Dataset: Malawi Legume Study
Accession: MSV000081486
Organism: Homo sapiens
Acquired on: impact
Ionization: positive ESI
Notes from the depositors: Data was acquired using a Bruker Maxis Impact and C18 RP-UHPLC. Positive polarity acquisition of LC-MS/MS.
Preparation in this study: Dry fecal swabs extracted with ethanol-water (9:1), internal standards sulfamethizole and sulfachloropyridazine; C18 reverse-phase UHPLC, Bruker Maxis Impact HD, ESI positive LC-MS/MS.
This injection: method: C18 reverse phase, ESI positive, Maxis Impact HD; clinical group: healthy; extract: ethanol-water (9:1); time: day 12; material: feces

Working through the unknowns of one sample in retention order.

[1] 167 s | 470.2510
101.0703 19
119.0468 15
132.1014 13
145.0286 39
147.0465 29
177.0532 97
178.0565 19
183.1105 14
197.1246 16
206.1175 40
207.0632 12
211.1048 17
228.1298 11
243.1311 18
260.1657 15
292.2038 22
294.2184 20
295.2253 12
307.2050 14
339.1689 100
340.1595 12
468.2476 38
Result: Losses from the precursor: C6H8O6 to 294.2184. Small ions: 101.0703 C4H9N2O+. No formula scored well. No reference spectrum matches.

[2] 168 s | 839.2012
175.0372 20 C8H8NaO3+
176.0443 10
202.0630 9
204.0865 12
205.0979 10
207.0469 15 C5H12NaO7+
207.0661 15 C11H11O4+
369.1230 30 C26H18NaO+
374.0754 9
420.1962 9
448.1599 8
522.2438 8
523.2678 9
553.1466 40
554.1477 13
646.6134 9
682.5564 13
693.1844 15
761.1327 12
769.2796 9
836.6672 10
839.2026 100 precursor
Result: Tentative composition C38H40NaO20+. Likely class: Flavonoids. Estimated probability 0.66.
Possible structures for C38H40O20 [M+Na]+ (probability): COc1cc(C=CC(=O)OCC2OC(Oc3c(-c4ccc(O)cc4)oc4cc(OC5OC(CO)C(O)C(O)C5O)cc(O)c4c3=O)C(O)C(O)C2O)cc(OC)c1O: 15%; COc1cc(C=CC(=O)OCC2OC(Oc3cc(O)c4c(=O)c(OC5OC(CO)C(O)C(O)C5O)c(-c5ccc(O)cc5)oc4c3)C(O)C(O)C2O)cc(OC)c1O: 12%; COc1cc(C=CC(=O)OCC2OC(OC3C(Oc4c(-c5ccc(O)cc5)oc5cc(O)cc(O)c5c4=O)OC(CO)C(O)C3O)C(O)C(O)C2O)cc(OC)c1O: 7%; COc1cc(C=CC(=O)OCC2OC(OCC3OC(Oc4cc5c(O)cc(=O)cc-5oc4-c4ccc(O)c(O)c4)C(O)C(O)C3O)C(O)C(O)C2O)cc(OC)c1O: 5%; something else: 61%

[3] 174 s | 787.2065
145.0300 23
177.0538 100 C10H9O3+
178.0617 6
195.1164 4
287.0553 42 C15H11O6+
294.1965 6
303.0870 3
321.0959 21 C16H17O7+
322.0998 3
339.0630 11
339.1082 71 C16H19O8+
340.1150 17
341.1131 7
405.1309 3
408.0762 3
482.9738 4
483.2436 3
491.1413 3
534.1206 3
582.1729 3
622.0285 5
784.9012 3
Result: [M+H]+ of C37H38O19; a weak lead is COc1cc(C=CC(=O)OCC2OC(Oc3c(-c4ccc(O)cc4)oc4cc(OC5OC(CO)C(O)C(O)C5O)cc(O)c4c3=O)C(O)C(O)C2O)ccc1O or something close to it. Likely class: Flavonoids. Estimated probability 0.52.
Possible structures for C37H38O19 [M+H]+ (probability): COc1cc(C=CC(=O)OCC2OC(OC3C(Oc4c(-c5ccc(O)cc5)oc5cc(O)cc(O)c5c4=O)OC(CO)C(O)C3O)C(O)C(O)C2O)ccc1O: 9%; COc1cc(C=CC(=O)OCC2OC(Oc3c(-c4ccc(O)cc4)oc4cc(OC5OC(CO)C(O)C(O)C5O)cc(O)c4c3=O)C(O)C(O)C2O)ccc1O: 5%; COc1cc(C=CC(=O)OC2C(Oc3cc(O)c4c(=O)c(OC5OC(CO)C(O)C(O)C5O)c(-c5ccc(O)cc5)oc4c3)OC(CO)C(O)C2O)ccc1O: 5%; Allivictoside F, COc1cc(C=CC(=O)OC2C(Oc3c(-c4ccc(O)cc4)oc4cc(OC5OC(CO)C(O)C(O)C5O)cc(O)c4c3=O)OC(CO)C(O)C2O)ccc1O: 4%; something else: 77%

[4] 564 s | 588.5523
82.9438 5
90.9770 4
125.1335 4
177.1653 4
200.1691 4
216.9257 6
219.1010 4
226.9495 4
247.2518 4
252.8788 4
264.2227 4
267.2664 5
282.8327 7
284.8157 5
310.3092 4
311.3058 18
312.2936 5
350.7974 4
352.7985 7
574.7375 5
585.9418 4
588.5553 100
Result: Small ions: 125.1335 C9H17+. No formula scored well. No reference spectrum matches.
